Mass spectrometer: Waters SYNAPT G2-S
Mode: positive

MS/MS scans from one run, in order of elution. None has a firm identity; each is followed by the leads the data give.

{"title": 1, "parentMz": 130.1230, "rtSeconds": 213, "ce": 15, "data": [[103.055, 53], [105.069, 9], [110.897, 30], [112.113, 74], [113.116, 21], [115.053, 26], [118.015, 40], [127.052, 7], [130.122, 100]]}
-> Composition C7H16NO+; not identified further. This scan alone may not settle the call.

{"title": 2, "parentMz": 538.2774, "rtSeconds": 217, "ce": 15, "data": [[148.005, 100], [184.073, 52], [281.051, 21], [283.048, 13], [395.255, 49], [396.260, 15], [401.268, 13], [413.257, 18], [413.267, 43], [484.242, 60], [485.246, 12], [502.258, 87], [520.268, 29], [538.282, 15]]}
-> Precursor loses H2O to 520.268, 2 H2O to 502.258. Formula: undetermined. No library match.

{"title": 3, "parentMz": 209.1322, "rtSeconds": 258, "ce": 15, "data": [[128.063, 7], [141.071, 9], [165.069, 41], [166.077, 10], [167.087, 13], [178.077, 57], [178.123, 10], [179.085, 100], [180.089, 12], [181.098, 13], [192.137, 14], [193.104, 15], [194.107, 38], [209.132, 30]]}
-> Best ion formula, uncertain: C16H17+. This ion alone may not settle the call.

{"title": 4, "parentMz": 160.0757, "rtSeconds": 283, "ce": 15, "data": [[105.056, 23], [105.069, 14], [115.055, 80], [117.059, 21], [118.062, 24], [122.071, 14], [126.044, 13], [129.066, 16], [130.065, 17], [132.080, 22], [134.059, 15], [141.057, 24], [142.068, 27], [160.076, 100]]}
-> Composition C10H10NO+; not identified further.

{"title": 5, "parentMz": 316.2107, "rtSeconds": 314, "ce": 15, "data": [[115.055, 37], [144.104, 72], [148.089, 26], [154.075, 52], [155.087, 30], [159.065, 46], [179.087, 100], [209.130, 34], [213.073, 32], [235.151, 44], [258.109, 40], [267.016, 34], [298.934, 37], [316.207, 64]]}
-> Fragments with one fitting formula: 155.087 C12H11+, 115.055 C9H7+. Formula: undetermined. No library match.

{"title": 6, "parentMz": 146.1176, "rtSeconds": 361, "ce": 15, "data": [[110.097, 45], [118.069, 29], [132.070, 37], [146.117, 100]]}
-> Best ion formula, uncertain: C7H16NO2+.

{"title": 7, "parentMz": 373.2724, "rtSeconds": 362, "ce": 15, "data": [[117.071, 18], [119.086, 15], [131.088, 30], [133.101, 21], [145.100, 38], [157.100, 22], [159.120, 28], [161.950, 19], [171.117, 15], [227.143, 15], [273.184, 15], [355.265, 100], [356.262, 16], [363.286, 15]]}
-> Composition C24H37O3+; not identified further.

{"title": 8, "parentMz": 621.3014, "rtSeconds": 369, "ce": 15, "data": [[107.086, 14, "C8H11+"], [119.088, 14], [131.086, 16, "C10H11+"], [184.075, 24, "C9H12O4+•"], [199.148, 11, "C15H19+"], [203.180, 22, "C15H23+"], [269.227, 28, "C20H29+"], [361.274, 100, "C23H37O3+"], [362.270, 16], [362.277, 18], [363.281, 10], [363.295, 14], [525.361, 12], [525.372, 9]]}
-> Likely the lipid LPI 20:4 (C29H49O12P, [M+H]+). Confidence 0.75.

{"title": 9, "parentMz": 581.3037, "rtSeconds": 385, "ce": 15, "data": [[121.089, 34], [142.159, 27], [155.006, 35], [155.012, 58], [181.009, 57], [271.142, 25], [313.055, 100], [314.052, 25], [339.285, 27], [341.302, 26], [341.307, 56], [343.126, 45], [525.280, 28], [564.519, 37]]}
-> Fragments with one fitting formula: 142.159 C9H20N+. Formula: undetermined. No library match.

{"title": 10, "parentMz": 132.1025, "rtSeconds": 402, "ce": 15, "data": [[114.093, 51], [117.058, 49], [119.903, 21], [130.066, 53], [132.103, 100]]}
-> Composition C6H14NO2+; not identified further. This scan alone may not settle the call.

{"title": 11, "parentMz": 613.2787, "rtSeconds": 405, "ce": 15, "data": [[209.134, 11, "C16H17+"], [213.164, 7, "C16H21+"], [227.146, 7, "C13H23OS+"], [293.227, 7], [319.243, 22], [320.242, 10], [337.250, 31], [337.258, 12], [338.257, 12, "C19H34N2O3+•"], [462.266, 100], [463.264, 32], [464.257, 10], [480.271, 11], [480.278, 10, "C22H42NO10+"]]}
-> Tentatively 3-Sulfocholyltaurine, CC(CCC(=O)NCCS(=O)(=O)O)C1CCC2C3C(O)CC4CC(OS(=O)(=O)O)CCC4(C)C3CC(O)C12C or a related isomer (C26H45NO10S2, [M+NH4]+). Likely class: Steroids and steroid derivatives. Confidence 0.52.
Candidates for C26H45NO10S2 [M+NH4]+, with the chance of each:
  3-Sulfocholyltaurine, CC(CCC(=O)NCCS(=O)(=O)O)C1CCC2C3C(O)CC4CC(OS(=O)(=O)O)CCC4(C)C3CC(O)C12C, p=0.27
  CC(CCC(=O)NCCS(=O)(=O)O)C1CCC2C3C(OS(=O)(=O)O)CC4CC(O)CCC4(C)C3CC(O)C12C, p=0.14
  CC(CCC(=O)NCCS(=O)(=O)O)C1CCC2C3C(O)CC4CC(O)CCC4(C)C3CC(OS(=O)(=O)O)C12C (in silico), p=0.03
  none of these, p=0.56

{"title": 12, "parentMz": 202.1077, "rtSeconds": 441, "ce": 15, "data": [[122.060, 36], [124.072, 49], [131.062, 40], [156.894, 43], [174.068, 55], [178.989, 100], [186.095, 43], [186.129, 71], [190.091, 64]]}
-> Best ion formula, uncertain: C9H16NO4+. This ion alone may not settle the call. Some main peaks are unassigned, so the spectrum may be mixed.

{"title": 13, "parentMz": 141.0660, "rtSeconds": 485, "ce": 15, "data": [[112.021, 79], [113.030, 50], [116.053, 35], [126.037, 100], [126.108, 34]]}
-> Best ion formula, uncertain: C6H9N2O2+. Some main peaks are unassigned, so the spectrum may be mixed.

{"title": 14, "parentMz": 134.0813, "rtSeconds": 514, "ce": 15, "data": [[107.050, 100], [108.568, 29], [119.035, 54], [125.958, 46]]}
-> Best ion formula, uncertain: C5H12NO3+. Some main peaks are unassigned, so the spectrum may be mixed.

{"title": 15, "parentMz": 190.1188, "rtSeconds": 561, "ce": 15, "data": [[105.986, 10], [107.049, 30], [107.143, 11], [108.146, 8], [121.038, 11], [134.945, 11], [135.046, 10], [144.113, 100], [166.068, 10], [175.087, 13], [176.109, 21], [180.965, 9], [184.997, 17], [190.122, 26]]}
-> Precursor loses CH2O2 to 144.113. Ranked ion formulas (unconfirmed): C7H16N3O3+ (score 0.09, explains 22%). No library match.

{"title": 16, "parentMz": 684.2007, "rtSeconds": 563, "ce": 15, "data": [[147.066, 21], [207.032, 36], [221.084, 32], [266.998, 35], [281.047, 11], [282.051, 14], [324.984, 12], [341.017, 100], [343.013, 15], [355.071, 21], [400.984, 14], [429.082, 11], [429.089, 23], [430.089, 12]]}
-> Likely siloxane background ion. Confidence 0.95.

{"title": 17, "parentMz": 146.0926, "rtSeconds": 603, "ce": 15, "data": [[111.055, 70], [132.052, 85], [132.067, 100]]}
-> Best ion formula, uncertain: C5H12N3O2+. Some main peaks are unassigned, so the spectrum may be mixed.

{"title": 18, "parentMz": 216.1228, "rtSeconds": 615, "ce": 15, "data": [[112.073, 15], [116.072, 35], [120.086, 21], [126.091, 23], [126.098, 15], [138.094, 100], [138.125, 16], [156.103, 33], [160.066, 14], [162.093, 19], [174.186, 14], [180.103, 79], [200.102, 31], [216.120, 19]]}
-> Best ion formula, uncertain: C10H18NO4+.

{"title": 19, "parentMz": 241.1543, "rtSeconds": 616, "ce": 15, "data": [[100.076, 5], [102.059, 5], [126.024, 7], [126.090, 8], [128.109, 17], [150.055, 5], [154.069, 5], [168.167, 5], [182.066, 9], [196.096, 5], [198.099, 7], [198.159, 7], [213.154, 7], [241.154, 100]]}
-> Best ion formula, uncertain: C12H21N2O3+. This spectrum alone may not be enough to confirm it.

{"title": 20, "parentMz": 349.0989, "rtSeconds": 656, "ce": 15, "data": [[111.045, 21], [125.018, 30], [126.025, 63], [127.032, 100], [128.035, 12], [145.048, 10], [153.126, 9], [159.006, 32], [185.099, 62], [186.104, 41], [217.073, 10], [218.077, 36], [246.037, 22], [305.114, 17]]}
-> Fragments with one fitting formula: 111.045 C6H7O2+. Ranked ion formulas (unconfirmed): C12H21N4O4S2+ (score 0.19, explains 90%). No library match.

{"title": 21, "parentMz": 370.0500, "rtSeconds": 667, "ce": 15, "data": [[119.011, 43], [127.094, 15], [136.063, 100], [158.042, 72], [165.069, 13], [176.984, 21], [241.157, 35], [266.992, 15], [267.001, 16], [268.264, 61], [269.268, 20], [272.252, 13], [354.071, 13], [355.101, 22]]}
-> Composition C10H14N5NaO7P+; not identified further. This ion alone may not settle the call.

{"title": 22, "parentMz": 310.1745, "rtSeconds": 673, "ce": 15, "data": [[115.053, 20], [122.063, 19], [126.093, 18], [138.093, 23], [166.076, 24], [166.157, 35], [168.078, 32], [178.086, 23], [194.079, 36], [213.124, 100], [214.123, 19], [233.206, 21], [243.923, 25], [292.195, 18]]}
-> Formula: undetermined. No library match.

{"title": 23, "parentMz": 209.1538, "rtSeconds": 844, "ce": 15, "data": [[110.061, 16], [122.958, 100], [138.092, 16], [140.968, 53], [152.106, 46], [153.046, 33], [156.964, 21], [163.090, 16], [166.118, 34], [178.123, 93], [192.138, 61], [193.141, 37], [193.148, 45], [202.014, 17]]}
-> Formula: undetermined. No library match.

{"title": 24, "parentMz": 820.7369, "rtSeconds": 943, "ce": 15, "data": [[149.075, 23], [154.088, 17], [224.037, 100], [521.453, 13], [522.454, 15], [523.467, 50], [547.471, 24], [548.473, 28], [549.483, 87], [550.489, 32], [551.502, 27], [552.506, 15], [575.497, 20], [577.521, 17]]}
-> Composition C51H98NO6+; not identified further. This scan alone may not settle the call. The spectrum may be mixed.

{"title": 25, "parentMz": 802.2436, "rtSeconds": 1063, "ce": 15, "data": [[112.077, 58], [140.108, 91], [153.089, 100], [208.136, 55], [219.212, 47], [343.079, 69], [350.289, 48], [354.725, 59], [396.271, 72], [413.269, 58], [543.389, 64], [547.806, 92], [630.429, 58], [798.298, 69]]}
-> Fragments with one fitting formula: 140.108 C8H14NO+, 112.077 C6H10NO+. Formula: undetermined. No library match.

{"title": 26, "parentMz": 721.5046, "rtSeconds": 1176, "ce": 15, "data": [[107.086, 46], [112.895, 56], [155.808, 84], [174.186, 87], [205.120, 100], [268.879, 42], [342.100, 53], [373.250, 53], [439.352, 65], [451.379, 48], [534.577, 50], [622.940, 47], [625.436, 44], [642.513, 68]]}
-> Fragments with one fitting formula: 174.186 C10H24NO+, 107.086 C8H11+. Formula: undetermined. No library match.

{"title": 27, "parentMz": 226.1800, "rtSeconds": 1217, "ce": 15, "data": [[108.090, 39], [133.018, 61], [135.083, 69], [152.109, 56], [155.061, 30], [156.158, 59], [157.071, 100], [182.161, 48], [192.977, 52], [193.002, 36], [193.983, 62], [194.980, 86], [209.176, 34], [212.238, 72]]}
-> Composition C13H24NO2+; not identified further. This scan alone may not settle the call. Some main peaks are unassigned, so the spectrum may be mixed.

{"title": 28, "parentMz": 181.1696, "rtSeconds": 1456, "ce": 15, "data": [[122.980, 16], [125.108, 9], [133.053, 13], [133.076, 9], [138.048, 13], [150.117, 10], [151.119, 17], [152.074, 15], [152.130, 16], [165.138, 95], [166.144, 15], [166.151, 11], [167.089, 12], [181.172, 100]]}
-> Fragments with one fitting formula: 165.138 C10H17N2+, 125.108 C7H13N2+. Ranked ion formulas (unconfirmed): C11H21N2+ (score 0.28, explains 32%). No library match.
